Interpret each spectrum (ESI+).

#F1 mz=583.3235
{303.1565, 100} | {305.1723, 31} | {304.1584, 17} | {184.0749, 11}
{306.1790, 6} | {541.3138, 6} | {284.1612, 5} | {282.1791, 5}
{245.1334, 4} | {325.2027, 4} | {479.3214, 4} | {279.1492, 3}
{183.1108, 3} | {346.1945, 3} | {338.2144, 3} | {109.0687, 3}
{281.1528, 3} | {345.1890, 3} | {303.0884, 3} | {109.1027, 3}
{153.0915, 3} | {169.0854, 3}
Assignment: Best ion formula, uncertain: C32H48NaO8+. (p = 0.80). Observed at 4.8 min.
Assigned peaks: 184.0749 C9H12O4+• | 303.1565 C16H24NaO4+ | 305.1723 C16H26NaO4+ | 541.3138 C30H46NaO7+ (loss of C2H2O)

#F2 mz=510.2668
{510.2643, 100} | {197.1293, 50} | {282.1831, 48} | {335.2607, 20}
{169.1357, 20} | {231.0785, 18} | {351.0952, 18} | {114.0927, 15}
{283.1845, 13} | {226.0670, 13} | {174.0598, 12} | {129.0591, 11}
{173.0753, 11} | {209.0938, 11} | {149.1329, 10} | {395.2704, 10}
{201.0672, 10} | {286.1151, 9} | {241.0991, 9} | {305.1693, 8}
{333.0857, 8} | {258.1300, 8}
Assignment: Low-mass fragments fit 169.1357 C9H17N2O+, 149.1329 C11H17+, 114.0927 C6H12NO+. No confident formula. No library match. Observed at 4.9 min.

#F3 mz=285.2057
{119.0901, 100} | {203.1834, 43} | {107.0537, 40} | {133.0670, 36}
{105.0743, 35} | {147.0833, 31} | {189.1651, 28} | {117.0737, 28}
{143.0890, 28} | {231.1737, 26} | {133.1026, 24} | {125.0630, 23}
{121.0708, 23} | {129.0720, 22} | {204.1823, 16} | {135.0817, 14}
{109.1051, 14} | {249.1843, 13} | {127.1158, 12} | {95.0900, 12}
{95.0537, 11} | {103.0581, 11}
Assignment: Likely formula C16H28O4 ([M+H]+, ion C16H29O4+). Some main peaks are unassigned, so the spectrum may be mixed. Observed at 5.0 min.

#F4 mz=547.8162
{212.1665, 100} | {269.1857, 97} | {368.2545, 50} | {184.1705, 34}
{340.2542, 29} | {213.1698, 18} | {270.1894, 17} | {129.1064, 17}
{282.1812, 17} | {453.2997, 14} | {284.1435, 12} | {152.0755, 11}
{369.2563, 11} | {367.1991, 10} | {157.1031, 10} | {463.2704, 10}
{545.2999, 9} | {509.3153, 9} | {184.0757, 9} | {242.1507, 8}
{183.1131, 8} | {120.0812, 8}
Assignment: Low-mass fragments fit 157.1031 C12H13+, 120.0812 C8H10N+. No confident formula. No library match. Observed at 5.1 min.

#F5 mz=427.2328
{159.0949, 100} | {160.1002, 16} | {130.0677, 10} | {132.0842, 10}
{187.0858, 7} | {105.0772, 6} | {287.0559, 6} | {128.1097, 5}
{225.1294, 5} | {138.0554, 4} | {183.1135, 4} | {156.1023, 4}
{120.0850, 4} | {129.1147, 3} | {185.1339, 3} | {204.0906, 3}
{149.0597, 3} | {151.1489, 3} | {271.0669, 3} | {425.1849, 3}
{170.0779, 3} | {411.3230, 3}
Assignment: Best ion formula, uncertain: C23H31N4O4+. Some main peaks are unassigned, so the spectrum may be mixed. Observed at 5.3 min.

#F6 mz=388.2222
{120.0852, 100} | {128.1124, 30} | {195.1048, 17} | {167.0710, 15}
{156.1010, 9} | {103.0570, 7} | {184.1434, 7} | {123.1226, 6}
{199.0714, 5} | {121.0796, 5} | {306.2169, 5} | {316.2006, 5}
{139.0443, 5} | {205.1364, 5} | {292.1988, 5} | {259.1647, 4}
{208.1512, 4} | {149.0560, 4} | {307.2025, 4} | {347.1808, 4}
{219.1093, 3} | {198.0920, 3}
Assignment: Best ion formula, uncertain: C21H30N3O4+. Some main peaks are unassigned, so the spectrum may be mixed. Observed at 5.5 min.

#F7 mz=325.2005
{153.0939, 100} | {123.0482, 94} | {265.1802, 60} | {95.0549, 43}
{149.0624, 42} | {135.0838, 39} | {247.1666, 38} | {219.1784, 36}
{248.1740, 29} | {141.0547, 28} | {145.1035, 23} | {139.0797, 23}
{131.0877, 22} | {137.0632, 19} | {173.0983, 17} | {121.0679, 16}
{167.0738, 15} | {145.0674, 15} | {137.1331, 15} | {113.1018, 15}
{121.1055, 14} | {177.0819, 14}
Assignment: Likely formula C18H28O5 ([M+H]+, ion C18H29O5+). Some main peaks are unassigned, so the spectrum may be mixed. Observed at 5.5 min.

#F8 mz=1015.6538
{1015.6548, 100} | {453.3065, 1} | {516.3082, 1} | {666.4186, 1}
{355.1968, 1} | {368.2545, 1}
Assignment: Likely formula C49H88N10O11 ([M+Na]+, ion C49H88N10NaO11+). This ion alone may not settle the call. (p = 0.72). Observed at 5.9 min.

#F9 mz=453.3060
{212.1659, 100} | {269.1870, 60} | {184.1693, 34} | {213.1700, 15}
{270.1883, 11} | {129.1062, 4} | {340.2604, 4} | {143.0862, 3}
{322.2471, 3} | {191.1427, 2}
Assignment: Best ion formula, uncertain: C23H41N4O5+. (p = 0.70). Observed at 6.3 min.
Assigned peaks: 212.1659 C12H22NO2+ | 269.1870 C14H25N2O3+ | 340.2604 C18H34N3O3+

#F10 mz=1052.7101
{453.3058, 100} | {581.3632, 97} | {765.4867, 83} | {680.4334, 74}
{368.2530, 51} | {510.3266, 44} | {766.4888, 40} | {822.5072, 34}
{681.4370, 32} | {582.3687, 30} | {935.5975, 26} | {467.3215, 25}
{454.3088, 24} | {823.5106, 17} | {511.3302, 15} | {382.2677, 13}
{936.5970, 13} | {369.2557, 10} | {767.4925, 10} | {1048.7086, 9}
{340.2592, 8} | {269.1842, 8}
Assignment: [M+H]+ of C51H93N11O12; a weak lead is Hypocrin NPDG G, CCCCCCCC(=O)NC(C)(C)C(=O)NCC(=O)NC(CC(C)C)C(=O)NC(C)(C)C(=O)NCC(=O)NCC(=O)NC(C(=O)NC(C)(C)C(=O)NCC(=O)NC(C(=O)NC(CO)CC(C)C)C(C)CC)C(C)C or something close to it. (p = 0.51). Observed at 7.1 min.
Assigned peaks: 935.5975 C45H79N10O11+ | 936.5970 C44H78N11O11+

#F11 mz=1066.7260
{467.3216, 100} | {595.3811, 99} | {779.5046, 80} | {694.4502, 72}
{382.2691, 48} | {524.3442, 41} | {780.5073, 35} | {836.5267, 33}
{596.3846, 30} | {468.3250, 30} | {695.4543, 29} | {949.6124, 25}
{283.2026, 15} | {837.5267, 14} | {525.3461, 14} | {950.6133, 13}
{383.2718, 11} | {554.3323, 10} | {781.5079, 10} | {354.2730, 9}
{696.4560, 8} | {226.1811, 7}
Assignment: Likely formula C52H95N11O12 ([M+H]+, ion C52H96N11O12+). Likely class: Polypeptides. (p = 0.74). Observed at 7.1 min.
Ranked candidates for C52H95N11O12 [M+H]+: Trichogin A IV, CCCCCCCC(=O)NC(C)(C)C(=O)NCC(=O)NC(CC(C)C)C(=O)NC(C)(C)C(=O)NCC(=O)NCC(=O)NC(CC(C)C)C(=O)NC(C)(C)C(=O)NCC(=O)NC(C(=O)NC(CO)CC(C)C)C(C)CC, p=0.38 | Hypocrin NPDG I, CCCCCCCC(=O)NC(C)(C)C(=O)NCC(=O)NC(CC(C)C)C(=O)NC(C)(C)C(=O)NCC(=O)NCC(=O)NC(CC(C)C)C(=O)NC(C)(C)C(=O)NCC(=O)NC(CC(C)C)C(=O)NC(CO)CC(C)C, p=0.21 | something else, p=0.41
Assigned peaks: 226.1811 C13H24NO2+ | 949.6124 C46H81N10O11+ | 950.6133 C45H80N11O11+

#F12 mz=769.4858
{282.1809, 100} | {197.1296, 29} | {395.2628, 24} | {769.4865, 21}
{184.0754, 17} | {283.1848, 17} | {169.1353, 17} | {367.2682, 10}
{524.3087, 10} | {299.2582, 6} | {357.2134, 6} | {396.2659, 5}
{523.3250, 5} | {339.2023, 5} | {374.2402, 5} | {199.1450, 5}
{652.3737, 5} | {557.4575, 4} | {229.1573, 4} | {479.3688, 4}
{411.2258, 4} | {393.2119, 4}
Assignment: Best ion formula, uncertain: C36H65N8O10+. (p = 0.60). Observed at 7.2 min.
Assigned peaks: 169.1353 C9H17N2O+ | 197.1296 C10H17N2O2+ | 199.1450 C10H19N2O2+ | 769.4865 precursor

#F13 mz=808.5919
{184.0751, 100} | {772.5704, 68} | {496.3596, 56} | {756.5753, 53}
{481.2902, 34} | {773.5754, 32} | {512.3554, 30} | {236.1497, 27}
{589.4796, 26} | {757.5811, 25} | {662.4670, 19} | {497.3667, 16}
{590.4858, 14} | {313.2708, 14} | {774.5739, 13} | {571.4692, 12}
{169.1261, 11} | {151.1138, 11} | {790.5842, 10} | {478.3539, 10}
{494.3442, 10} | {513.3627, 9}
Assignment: Losses from the precursor: H2O to 790.5842. Low-mass fragments fit 151.1138 C10H15O+. No confident formula. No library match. Observed at 7.3 min.

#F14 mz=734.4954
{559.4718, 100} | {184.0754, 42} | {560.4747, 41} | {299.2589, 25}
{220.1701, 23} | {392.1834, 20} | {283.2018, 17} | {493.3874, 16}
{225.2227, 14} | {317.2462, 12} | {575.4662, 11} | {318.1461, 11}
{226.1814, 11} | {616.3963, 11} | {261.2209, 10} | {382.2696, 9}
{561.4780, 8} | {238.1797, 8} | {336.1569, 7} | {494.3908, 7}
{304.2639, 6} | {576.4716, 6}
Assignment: Best ion formula, uncertain: C38H73NO10P+. (p = 0.51). Observed at 7.9 min.
Assigned peaks: 220.1701 C14H22NO+ | 225.2227 C15H29O+ | 226.1814 C13H24NO2+ | 238.1797 C14H24NO2+ | 261.2209 C18H29O+ | 299.2589 C18H35O3+ | 304.2639 C20H34NO+ | 336.1569 C14H27NO6P+ | 392.1834 C17H31NO7P+ | 559.4718 C36H63O4+ | 616.3963 C32H59NO8P+

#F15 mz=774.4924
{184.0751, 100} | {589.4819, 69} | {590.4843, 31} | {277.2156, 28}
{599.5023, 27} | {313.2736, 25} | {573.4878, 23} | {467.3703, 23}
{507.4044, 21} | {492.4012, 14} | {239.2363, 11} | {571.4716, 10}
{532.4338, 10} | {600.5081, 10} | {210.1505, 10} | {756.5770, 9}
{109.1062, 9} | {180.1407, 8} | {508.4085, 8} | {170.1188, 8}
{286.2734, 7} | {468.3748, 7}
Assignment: Probably PS 34:3;O, C40H72NO11P, as [M+H]+. (p = 0.74). Observed at 8.1 min.
Assigned peaks: 170.1188 C9H16NO2+ | 184.0751 C5H15NO4P+ | 210.1505 C12H20NO2+ | 277.2156 C18H29O2+ | 286.2734 C17H36NO2+ | 313.2736 C19H37O3+ | 467.3703 C28H52O3P+ | 507.4044 C31H55O5+ | 573.4878 C37H65O4+

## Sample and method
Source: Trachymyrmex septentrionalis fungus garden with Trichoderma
Acquired on: impact
Extract: dichloromethane-methanol 2:1
Material: fungus garden
Data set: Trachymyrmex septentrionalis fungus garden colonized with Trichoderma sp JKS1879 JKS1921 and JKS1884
